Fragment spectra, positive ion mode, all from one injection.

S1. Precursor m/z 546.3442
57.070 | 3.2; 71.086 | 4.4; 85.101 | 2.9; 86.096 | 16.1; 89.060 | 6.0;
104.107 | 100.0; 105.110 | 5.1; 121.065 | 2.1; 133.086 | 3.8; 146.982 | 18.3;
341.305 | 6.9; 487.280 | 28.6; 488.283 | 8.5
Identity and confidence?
Low-mass fragments fit 104.107 C5H14NO+, 89.060 C4H9O2+, 86.096 C5H12N+. It comes off at 5.4 min.

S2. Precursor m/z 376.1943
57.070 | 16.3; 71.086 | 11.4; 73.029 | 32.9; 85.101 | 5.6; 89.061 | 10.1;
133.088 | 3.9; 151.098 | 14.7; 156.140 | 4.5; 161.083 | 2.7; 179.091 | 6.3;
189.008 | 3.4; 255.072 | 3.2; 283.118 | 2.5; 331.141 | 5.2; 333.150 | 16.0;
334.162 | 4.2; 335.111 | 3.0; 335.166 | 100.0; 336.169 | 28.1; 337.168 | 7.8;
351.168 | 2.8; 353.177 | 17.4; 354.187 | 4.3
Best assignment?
Low-mass fragments fit 89.061 C4H9O2+, 85.101 C6H13+, 73.029 C3H5O2+, 71.086 C5H11+, 57.070 C4H9+. Formula candidates: C21H30NO3S+ (score 0.34, explains 60%). It comes off at 5.7 min.

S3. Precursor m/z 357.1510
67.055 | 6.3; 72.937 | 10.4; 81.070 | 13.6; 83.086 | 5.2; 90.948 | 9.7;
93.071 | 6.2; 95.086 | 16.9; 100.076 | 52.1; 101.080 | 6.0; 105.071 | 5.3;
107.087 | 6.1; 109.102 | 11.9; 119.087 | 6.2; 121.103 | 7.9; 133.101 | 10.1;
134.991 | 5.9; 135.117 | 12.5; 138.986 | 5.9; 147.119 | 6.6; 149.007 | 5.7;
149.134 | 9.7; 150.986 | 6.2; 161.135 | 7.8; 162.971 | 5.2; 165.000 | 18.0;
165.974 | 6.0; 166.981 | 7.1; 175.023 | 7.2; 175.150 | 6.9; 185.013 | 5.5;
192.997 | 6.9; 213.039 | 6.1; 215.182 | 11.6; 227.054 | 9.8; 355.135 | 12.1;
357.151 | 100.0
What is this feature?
Low-mass fragments fit 135.117 C10H15+, 133.101 C10H13+, 95.086 C7H11+, 93.071 C7H9+, 83.086 C6H11+, 81.070 C6H9+, 67.055 C5H7+. It comes off at 5.6 min.

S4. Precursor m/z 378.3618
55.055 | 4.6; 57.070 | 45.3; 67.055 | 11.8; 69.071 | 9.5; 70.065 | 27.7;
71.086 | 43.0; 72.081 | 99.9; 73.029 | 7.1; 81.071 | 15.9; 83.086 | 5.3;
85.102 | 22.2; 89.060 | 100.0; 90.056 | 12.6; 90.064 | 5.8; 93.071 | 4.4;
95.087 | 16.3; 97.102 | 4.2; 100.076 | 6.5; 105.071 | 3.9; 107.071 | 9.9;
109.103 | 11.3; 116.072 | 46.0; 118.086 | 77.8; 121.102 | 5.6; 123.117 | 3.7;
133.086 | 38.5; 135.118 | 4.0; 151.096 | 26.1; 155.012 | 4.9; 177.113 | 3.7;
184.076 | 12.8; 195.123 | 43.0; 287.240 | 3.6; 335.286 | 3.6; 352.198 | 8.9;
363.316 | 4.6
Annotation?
Low-mass fragments fit 133.086 C6H13O3+, 118.086 C5H12NO2+, 100.076 C5H10NO+, 95.087 C7H11+, 90.056 C3H8NO2+, 89.060 C4H9O2+, 85.102 C6H13+, 83.086 C6H11+, 81.071 C6H9+, 73.029 C3H5O2+, 72.081 C4H10N+, 71.086 C5H11+, 70.065 C4H8N+, 69.071 C5H9+, 67.055 C5H7+, 57.070 C4H9+. It comes off at 5.6 min.

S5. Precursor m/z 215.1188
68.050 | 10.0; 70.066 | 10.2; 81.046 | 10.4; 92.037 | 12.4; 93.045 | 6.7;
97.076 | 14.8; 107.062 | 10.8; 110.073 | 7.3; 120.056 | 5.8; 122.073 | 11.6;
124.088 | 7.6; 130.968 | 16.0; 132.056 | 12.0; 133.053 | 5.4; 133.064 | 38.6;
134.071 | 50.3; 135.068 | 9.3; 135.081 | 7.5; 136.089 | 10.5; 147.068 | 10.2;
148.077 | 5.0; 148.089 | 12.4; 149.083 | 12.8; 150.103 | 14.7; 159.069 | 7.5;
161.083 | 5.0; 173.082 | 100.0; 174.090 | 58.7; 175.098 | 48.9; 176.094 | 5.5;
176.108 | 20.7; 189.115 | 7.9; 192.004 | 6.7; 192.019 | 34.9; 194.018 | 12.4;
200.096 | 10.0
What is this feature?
Low-mass fragments fit 97.076 C5H9N2+, 81.046 C4H5N2+, 70.066 C4H8N+, 68.050 C4H6N+. It comes off at 6.4 min.

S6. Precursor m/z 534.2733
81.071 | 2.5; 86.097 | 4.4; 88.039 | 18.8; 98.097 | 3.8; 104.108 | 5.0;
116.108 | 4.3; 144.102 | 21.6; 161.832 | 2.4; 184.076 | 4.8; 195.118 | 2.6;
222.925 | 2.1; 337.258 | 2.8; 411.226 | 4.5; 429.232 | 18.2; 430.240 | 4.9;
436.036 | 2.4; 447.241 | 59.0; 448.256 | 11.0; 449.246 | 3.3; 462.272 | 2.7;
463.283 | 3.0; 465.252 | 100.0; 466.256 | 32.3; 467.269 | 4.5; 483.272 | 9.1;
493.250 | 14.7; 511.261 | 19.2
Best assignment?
Low-mass fragments fit 104.108 C5H14NO+, 88.039 C3H6NO2+. It comes off at 4.2 min.

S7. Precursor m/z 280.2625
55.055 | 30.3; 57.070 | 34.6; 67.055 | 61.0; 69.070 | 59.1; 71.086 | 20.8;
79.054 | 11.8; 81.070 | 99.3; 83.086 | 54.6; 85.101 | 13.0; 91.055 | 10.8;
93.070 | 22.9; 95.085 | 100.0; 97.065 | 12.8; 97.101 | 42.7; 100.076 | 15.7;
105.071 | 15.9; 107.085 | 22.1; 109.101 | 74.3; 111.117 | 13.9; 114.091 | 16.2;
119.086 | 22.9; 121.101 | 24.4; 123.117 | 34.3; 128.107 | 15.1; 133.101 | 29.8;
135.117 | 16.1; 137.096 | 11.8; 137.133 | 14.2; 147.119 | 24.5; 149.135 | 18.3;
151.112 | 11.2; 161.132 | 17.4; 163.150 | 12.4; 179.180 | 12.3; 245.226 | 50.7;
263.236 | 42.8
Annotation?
A weak lead: FA 18:2 amide, C18H33NO, [M+H]+. It comes off at 5.2 min.
Fragment ions: 55.055: C4H7+ | 57.070: C4H9+ | 67.055: C5H7+ | 69.070: C5H9+ | 71.086: C5H11+ | 79.054: C6H7+ | 81.070: C6H9+ | 83.086: C6H11+ | 85.101: C6H13+ | 91.055: C7H7+ | 93.070: C7H9+ | 95.085: C7H11+ | 97.065: C6H9O+ | 97.101: C7H13+ | 100.076: C5H10NO+ | 107.085: C8H11+ | 109.101: C8H13+ | 111.117: C8H15+ | 114.091: C6H12NO+ | 119.086: C9H11+ | 121.101: C9H13+ | 123.117: C9H15+ | 128.107: C7H14NO+ | 133.101: C10H13+ | 135.117: C10H15+ | 137.096: C9H13O+ | 137.133: C10H17+ | 151.112: C10H15O+ | 179.180: C13H23+ | 245.226: C18H29+ (H2O + NH3 lost) | 263.236: C18H31O+ (NH3 lost)

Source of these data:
Source: Mus musculus
Acquired on: Q-Exactive
Preparation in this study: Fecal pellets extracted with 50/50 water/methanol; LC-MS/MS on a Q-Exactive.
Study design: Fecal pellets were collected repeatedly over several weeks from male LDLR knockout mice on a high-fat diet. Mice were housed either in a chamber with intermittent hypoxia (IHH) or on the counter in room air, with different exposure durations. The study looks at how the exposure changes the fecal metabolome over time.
Dose: 8 weeks
Cage: 4
Setting: On counter
Genotype: LDLR knockout
Medium: high-fat diet
Latitude and longitude as deposited: 32.84 N, 117.26 W
Treatment: room air control
Time: collection 6
Material: feces
Extract: 50/50 water/methanol
Dataset: Mouse Fecal Metabolites
